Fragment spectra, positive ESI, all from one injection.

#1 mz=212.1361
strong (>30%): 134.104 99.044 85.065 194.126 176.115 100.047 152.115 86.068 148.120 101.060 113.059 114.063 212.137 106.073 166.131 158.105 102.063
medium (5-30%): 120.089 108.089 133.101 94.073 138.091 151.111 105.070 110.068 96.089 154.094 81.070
Ion formula C12H19O3+; adduct and structure open. What was isolated is the M+1 isotope of that ion. tR 2.6 min.

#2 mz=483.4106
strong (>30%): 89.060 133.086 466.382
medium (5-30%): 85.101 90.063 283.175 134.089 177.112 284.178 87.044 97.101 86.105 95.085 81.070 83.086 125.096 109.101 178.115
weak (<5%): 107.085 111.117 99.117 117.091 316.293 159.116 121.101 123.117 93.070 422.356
Fragments with one fitting formula: 133.086 C6H13O3+, 97.101 C7H13+, 95.085 C7H11+, 89.060 C4H9O2+, 87.044 C4H7O2+, 85.101 C6H13+, 83.086 C6H11+, 81.070 C6H9+. tR 6.6 min.

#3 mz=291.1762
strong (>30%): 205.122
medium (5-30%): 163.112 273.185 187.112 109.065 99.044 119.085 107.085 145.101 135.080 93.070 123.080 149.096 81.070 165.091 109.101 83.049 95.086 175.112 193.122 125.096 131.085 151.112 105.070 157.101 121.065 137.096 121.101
Fragments with one fitting formula: 163.112 C11H15O+, 149.096 C10H13O+, 145.101 C11H13+, 119.085 C9H11+, 109.065 C7H9O+, 107.085 C8H11+, 93.070 C7H9+, 81.070 C6H9+. tR 4.0 min.

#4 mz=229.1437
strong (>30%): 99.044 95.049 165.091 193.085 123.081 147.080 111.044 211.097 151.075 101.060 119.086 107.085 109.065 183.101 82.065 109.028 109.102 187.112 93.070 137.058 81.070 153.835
Assigned ions: 165.091 C10H13O2+, 151.075 C9H11O2+, 147.080 C10H11O+, 111.044 C6H7O2+, 99.044 C5H7O2+, 95.049 C6H7O+. Ion formula probably C12H21O4+. Estimated probability 0.64. tR 2.0 min.

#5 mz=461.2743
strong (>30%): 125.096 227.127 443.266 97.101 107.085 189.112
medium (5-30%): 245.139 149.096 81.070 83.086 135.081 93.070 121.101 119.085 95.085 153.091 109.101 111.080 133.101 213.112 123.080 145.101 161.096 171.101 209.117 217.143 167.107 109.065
Peaks explained: 227.127 C12H19O4+, 97.101 C7H13+. Likely formula C23H40O9 ([M+H]+, ion C23H41O9+). Estimated probability 0.71. tR 5.3 min.

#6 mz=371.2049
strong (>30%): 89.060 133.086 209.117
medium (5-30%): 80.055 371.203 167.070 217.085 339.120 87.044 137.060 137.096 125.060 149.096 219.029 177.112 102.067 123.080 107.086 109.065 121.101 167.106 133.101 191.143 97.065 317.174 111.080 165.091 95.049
Main product ions: 133.086 C6H13O3+, 89.060 C4H9O2+. Likely formula C19H30O7 ([M+H]+, ion C19H31O7+). Estimated probability 0.89. tR 3.1 min.

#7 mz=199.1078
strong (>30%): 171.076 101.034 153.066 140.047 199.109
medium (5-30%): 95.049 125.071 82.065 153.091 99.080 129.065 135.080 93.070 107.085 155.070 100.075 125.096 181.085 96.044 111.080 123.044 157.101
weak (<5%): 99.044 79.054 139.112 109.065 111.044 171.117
Ion formula probably C9H15N2O3+. The call may need more than this one scan. Estimated probability 0.67. tR 3.1 min.
Chance of each structure for C9H14N2O3 [M+H]+: 2-Methyl-3-(2',3',4'-trihydroxybutyl)pyrazine, Cc1nccnc1CC(O)C(O)CO: 0.06; 4-(6-methylpyrazin-2-yl)butane-1,2,3-triol, Cc1cncc(CC(O)C(O)CO)n1: 0.05; none of these: 0.89

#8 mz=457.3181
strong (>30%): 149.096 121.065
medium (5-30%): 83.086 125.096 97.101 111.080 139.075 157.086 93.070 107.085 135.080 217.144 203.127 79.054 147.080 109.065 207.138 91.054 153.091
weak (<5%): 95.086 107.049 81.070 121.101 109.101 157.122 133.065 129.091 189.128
Fragments with one fitting formula: 157.086 C8H13O3+, 149.096 C10H13O+, 121.065 C8H9O+, 111.080 C7H11O+, 107.085 C8H11+, 97.101 C7H13+, 93.070 C7H9+, 83.086 C6H11+. tR 5.9 min.

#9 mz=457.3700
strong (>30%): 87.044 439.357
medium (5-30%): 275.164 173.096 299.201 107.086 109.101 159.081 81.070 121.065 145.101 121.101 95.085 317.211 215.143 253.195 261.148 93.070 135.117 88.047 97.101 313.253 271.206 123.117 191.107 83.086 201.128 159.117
Fragments with one fitting formula: 145.101 C11H13+, 121.065 C8H9O+, 109.101 C8H13+, 107.086 C8H11+, 95.085 C7H11+, 93.070 C7H9+, 87.044 C4H7O2+, 81.070 C6H9+. tR 7.1 min.

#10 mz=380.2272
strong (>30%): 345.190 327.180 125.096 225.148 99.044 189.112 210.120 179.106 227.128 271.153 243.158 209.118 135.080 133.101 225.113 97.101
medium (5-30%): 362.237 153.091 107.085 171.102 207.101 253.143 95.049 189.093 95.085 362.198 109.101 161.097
Formula candidates: C17H34NO8+ 0.40. Mass differences fit H2O + NH3 to 345.190. Fragments with one fitting formula: 171.102 C9H15O3+, 133.101 C10H13+, 109.101 C8H13+, 107.085 C8H11+, 99.044 C5H7O2+, 97.101 C7H13+, 95.085 C7H11+, 95.049 C6H7O+. tR 3.5 min.

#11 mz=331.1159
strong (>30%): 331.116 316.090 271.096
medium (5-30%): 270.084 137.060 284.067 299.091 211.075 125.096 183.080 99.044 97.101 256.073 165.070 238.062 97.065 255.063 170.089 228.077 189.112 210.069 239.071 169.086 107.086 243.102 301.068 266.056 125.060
Main product ions: 299.091 C17H15O5+, 271.096 C16H15O4+, 211.075 C14H11O2+, 137.060 C8H9O2+. Likely formula C18H18O6 ([M+H]+, ion C18H19O6+). Estimated probability 0.78. tR 3.6 min.

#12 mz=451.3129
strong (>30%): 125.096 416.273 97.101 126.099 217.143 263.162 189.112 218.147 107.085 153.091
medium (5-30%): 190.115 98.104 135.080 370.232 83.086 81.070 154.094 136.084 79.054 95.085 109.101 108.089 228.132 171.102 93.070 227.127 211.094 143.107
Fragments with one fitting formula: 153.091 C9H13O2+, 109.101 C8H13+, 107.085 C8H11+, 97.101 C7H13+, 95.085 C7H11+, 83.086 C6H11+, 81.070 C6H9+, 79.054 C6H7+. tR 5.4 min.

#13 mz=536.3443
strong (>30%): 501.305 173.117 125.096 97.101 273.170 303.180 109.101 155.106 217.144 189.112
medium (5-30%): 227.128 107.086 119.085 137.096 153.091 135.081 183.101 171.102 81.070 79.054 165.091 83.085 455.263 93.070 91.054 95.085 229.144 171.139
Formula candidates: C26H50NO10+ 0.19. Fragments with one fitting formula: 173.117 C9H17O3+, 171.102 C9H15O3+, 155.106 C9H15O2+, 137.096 C9H13O+, 119.085 C9H11+, 109.101 C8H13+, 107.086 C8H11+, 97.101 C7H13+. tR 5.7 min.

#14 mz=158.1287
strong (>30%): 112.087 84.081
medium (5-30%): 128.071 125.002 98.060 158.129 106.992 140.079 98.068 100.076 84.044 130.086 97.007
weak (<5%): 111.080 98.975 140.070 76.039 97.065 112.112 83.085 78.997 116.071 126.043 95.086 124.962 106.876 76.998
Peaks explained: 112.087 C5H10N3+, 98.060 C5H8NO+, 84.081 C5H10N+. Ion formula probably C7H16N3O+. Estimated probability 0.81. tR 0.5 min.

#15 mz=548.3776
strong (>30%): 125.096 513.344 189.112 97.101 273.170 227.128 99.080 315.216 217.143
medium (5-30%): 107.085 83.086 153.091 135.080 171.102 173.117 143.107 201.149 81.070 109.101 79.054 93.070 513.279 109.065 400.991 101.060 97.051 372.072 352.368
Ion formula probably C28H54NO9+. A better scan would help confirm this. Estimated probability 0.62. tR 6.9 min.

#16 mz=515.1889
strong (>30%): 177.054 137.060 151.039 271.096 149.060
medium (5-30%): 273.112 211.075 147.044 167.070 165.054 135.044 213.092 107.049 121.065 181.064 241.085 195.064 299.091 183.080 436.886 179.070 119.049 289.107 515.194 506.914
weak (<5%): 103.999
Likely formula C27H30O10 ([M+H]+, ion C27H31O10+). Estimated probability 0.80. tR 3.0 min.
Chance of each structure for C27H30O10 [M+H]+: COc1cc(C(CO)C(=O)c2ccc(OC(CO)C(O)c3ccc(O)c(OC)c3)c(OC)c2)ccc1O: 0.34; none of these: 0.66

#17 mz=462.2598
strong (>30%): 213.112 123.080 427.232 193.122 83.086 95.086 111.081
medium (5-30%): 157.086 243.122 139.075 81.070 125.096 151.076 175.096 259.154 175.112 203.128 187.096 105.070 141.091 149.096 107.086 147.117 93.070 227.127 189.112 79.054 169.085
Fragments with one fitting formula: 157.086 C8H13O3+, 151.076 C9H11O2+, 139.075 C8H11O2+, 111.081 C7H11O+, 105.070 C8H9+, 95.086 C7H11+, 83.086 C6H11+, 81.070 C6H9+. tR 4.8 min.

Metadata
Source given for the study: Homo sapiens
MS platform: Q Exactive
Study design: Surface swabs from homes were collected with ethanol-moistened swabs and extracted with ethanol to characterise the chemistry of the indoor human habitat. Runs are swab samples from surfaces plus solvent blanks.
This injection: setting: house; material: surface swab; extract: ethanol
Dataset: Homechem LCMS data
